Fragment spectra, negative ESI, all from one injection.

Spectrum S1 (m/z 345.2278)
strong (>30%): 59.0138 [C2H3O2-] 87.0090 [C3H3O3-]
medium (5-30%): 97.0658 [C6H9O-] 113.0612 [C6H9O2-] 185.0370 286.7796
Annotation: Best ion formula, uncertain: C18H33O6-. The spectrum may be mixed. RT = 1027 s Collision energy 30.

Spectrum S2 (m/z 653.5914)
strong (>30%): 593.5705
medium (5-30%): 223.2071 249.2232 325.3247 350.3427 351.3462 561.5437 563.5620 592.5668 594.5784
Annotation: Best ion formula, uncertain: C40H78NO5-. The selected precursor is its M+1 isotope peak. The spectrum may be mixed. RT = 1028 s Collision energy 30.

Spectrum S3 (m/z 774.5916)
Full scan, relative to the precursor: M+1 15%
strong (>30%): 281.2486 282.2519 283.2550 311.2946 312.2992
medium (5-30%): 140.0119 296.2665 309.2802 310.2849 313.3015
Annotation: Best ion formula, uncertain: C43H83NO8P-. Class: Glycerophospholipids. The selected precursor is its M+2 isotope peak. RT = 1028 s Collision energy 30.

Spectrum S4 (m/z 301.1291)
strong (>30%): 59.0138 [C2H3O2-]
medium (5-30%): 63.1241 78.5229 99.0454 [C5H7O2-] 186.5807
Annotation: Best ion formula, uncertain: C14H21O7-. The spectrum may be mixed. RT = 1029 s Collision energy 30.

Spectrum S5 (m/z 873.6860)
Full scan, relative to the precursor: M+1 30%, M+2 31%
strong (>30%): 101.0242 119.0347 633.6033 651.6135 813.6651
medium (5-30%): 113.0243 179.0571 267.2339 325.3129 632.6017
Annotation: The ion is C49H94NO11-. The selected precursor is its M+1 isotope peak. RT = 1029 s Collision energy 30.

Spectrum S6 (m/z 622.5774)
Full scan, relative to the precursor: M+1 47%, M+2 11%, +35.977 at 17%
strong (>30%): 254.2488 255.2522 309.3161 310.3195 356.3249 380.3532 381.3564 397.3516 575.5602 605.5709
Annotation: The ion is C39H76NO4-. RT = 1029 s Collision energy 30.

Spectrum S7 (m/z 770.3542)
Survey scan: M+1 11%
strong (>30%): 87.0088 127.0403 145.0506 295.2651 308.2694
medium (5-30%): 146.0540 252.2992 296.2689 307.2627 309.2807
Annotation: Formula: undetermined. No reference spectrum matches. RT = 1030 s Collision energy 30.

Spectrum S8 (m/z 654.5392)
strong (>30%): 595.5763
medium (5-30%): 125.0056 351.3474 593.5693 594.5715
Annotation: Likely inorganic or metal-containing ion. The spectrum may be mixed. RT = 1030 s Collision energy 30.

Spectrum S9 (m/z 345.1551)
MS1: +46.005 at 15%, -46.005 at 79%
strong (>30%): 59.0139 [C2H3O2-]
medium (5-30%): 174.0638 181.5839 194.1296
Annotation: Best ion formula, uncertain: C16H25O8-. RT = 1030 s Collision energy 30.

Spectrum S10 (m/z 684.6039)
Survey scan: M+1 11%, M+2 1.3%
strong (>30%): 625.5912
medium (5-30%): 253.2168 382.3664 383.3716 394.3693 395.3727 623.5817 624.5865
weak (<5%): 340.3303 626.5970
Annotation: Candidate ion formulas, none certain: C43H78N3O3- (50% of fragment height). The first would be C43H79N3O3 as [M-H]-. If C43H78N3O3-: fragment formulas: 394.3693 C25H48NO2-, 253.2168 C16H29O2-. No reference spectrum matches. RT = 1031 s Collision energy 30.

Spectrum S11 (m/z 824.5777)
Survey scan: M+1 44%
strong (>30%): 281.2485 [C18H33O2-] 295.2640 [C19H35O2-] 742.5767 [C42H81NO7P- (loss of C2H3NaO2)]
medium (5-30%): 201.0772 [C9H13O5-] 282.2507 478.3289 743.5795
weak (<5%): 460.3218 464.3168
Annotation: A weak lead: PE O-38:2, C43H84NO7P, [M-H+HCOONa]-. Another ion of the same compound would help confirm this. RT = 1031 s Collision energy 30.

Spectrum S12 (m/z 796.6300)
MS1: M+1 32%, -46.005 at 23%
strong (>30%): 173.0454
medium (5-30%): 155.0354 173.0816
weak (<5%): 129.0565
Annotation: Formula: undetermined. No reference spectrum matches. RT = 1032 s Collision energy 30.

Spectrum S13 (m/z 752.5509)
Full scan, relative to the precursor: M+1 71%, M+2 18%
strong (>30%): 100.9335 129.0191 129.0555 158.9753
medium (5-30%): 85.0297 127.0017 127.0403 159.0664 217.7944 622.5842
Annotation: Formula: undetermined. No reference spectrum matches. RT = 1032 s Collision energy 30.

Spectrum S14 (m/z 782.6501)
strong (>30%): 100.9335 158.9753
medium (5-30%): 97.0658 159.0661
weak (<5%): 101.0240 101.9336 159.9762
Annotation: Formula: undetermined. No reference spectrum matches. The spectrum may be mixed. RT = 1032 s Collision energy 30.

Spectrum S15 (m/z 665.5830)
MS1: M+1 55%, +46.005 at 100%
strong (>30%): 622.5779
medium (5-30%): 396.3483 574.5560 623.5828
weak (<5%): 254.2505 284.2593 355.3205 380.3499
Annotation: Neutral losses: HNCO to 622.5779. Candidate ion formulas, none certain: C40H77N2O5- (63% of fragment height). If C40H77N2O5-: fragment formulas: 622.5779 C39H76NO4-, 574.5560 C38H72NO2-, 396.3483 C24H46NO3-. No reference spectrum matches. RT = 1033 s Collision energy 30.

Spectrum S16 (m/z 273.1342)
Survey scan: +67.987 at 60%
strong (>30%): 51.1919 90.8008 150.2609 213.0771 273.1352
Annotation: The ion is C13H21O6-. A better scan would help confirm this. RT = 1033 s Collision energy 30.

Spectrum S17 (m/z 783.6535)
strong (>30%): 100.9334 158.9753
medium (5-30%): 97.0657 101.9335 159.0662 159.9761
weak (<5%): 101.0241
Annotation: Formula: undetermined. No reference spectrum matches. The spectrum may be mixed. RT = 1033 s Collision energy 30.

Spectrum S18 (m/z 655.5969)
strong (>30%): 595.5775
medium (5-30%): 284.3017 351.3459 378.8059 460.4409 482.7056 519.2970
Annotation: Likely inorganic or metal-containing ion. A better scan would help confirm this. The spectrum may be mixed. RT = 1033 s Collision energy 30.

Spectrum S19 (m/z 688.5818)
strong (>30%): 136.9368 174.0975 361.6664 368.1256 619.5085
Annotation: Likely inorganic or metal-containing ion. RT = 1033 s Collision energy 30.

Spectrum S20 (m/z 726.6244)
strong (>30%): 103.0036 [C3H3O4-] 103.0398 [C4H7O3-] 255.2337 [C16H31O2-] 283.2647 [C18H35O2-] 684.6133 [C41H82NO6- (loss of C2H2O)] 726.6246 [precursor]
medium (5-30%): 163.0621 [C6H11O5-] 622.5818 666.5993 683.6231
Annotation: Best ion formula, uncertain: C43H84NO7-. Another ion of the same compound would help confirm this. RT = 1033 s Collision energy 30.

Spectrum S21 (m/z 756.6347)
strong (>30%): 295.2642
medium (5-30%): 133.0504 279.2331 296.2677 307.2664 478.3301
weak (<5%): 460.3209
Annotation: Candidate ion formulas, none certain: C44H86NO8- (51% of fragment height). The first would be C42H83NO6 as [M+CH3COO]-. If C44H86NO8-: assigned ions: 295.2642 C19H35O2-, 279.2331 C18H31O2-, 133.0504 C5H9O4-. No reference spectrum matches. The spectrum may be mixed. RT = 1033 s Collision energy 30.

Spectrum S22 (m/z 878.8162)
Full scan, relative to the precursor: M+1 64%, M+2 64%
strong (>30%): 622.5783 [C39H76NO4-]
medium (5-30%): 168.0434 [C8H8O4-•] 255.1236 [C13H19O5-] 255.1976 255.2344 380.3538 [C24H46NO2-] 623.5823 804.6654
weak (<5%): 255.1632 309.3209
Annotation: Best ion formula, uncertain: C55H108NO6-. A better scan would help confirm this. RT = 1034 s Collision energy 30.

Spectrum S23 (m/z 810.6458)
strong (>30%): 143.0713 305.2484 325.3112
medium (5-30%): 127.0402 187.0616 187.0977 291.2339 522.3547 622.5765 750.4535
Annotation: Formula: undetermined. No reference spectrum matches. The spectrum may be mixed. RT = 1034 s Collision energy 30.

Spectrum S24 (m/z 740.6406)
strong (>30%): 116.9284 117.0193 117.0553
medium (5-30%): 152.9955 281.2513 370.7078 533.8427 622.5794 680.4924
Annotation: Formula: undetermined. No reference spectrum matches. RT = 1035 s Collision energy 30.

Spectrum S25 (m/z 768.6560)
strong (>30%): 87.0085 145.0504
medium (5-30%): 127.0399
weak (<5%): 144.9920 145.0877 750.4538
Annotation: Formula: undetermined. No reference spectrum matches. RT = 1035 s Collision energy 30.

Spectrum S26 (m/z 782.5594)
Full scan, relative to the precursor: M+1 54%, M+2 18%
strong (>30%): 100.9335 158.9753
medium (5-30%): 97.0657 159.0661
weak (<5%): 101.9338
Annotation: Formula: undetermined. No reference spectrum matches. RT = 1035 s Collision energy 30.

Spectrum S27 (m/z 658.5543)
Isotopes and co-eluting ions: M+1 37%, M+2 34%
strong (>30%): 622.5780 [C39H76NO4- (loss of HCl)]
medium (5-30%): 196.0368 380.3542 [C24H46NO2-] 502.6822 623.5813
Annotation: Likely formula C39H77NO4 ([M+Cl]-, ion C39H77ClNO4-). RT = 1036 s Collision energy 30.

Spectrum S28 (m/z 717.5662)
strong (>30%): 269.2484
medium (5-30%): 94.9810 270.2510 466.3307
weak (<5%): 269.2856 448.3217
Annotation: Formula: undetermined. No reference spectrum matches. RT = 1036 s Collision energy 30.

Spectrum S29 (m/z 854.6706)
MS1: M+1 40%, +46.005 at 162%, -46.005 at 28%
strong (>30%): 231.0880 [C10H15O6-] 281.2479 [C18H33O2-]
medium (5-30%): 231.1203 253.2178 [C16H29O2-] 311.2956 [C20H39O2-] 367.9289 599.8892 772.5821
Annotation: Best ion formula, uncertain: C49H92NO10-. Another ion of the same compound would help confirm this. RT = 1036 s Collision energy 30.

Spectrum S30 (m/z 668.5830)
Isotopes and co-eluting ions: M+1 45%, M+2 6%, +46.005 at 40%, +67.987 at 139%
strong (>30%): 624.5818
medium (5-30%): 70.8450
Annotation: The ion is C40H78NO6-. Another ion of the same compound would help confirm this. Some main peaks are unassigned, so the spectrum may be mixed. RT = 1036 s Collision energy 30.

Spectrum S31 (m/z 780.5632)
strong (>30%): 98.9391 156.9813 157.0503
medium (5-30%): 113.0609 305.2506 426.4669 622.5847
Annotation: Formula: undetermined. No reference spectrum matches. The spectrum may be mixed. RT = 1037 s Collision energy 30.

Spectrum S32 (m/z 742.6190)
strong (>30%): 281.2485 [C18H33O2-] 295.2640 [C19H35O2-]
medium (5-30%): 282.2522 478.3307
weak (<5%): 460.3215
Annotation: Best ion formula, uncertain: C43H84NO8-. Another ion of the same compound would help confirm this. The spectrum may be mixed. RT = 1038 s Collision energy 30.

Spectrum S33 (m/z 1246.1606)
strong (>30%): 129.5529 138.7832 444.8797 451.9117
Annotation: The ion is C78H153N2O8-. Another ion of the same compound would help confirm this. Some main peaks are unassigned, so the spectrum may be mixed. RT = 1039 s Collision energy 30.

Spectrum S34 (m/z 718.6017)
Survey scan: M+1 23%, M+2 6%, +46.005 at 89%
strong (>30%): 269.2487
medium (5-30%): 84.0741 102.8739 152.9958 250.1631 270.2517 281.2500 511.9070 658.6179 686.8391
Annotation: Candidate ion formulas, none certain: C41H84NO6S- (44% of fragment height). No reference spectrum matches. RT = 1039 s Collision energy 30.

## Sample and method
Sample origin: Caenorhabditis elegans
Instrument: Thermo Orbitrap ID-X Tribrid
Sample metadata: method: negative mode lipidomics, C18; time: day 1 adult; medium: NGM plates with OP50, 51 mM NaCl; material: whole worms (day 1 adults); genotype: wild type; chromatography: Reversed phase; Thermo Accucore Vanquish C18+ UHPLC (100 x 2.1mm, 1.5um)
Title: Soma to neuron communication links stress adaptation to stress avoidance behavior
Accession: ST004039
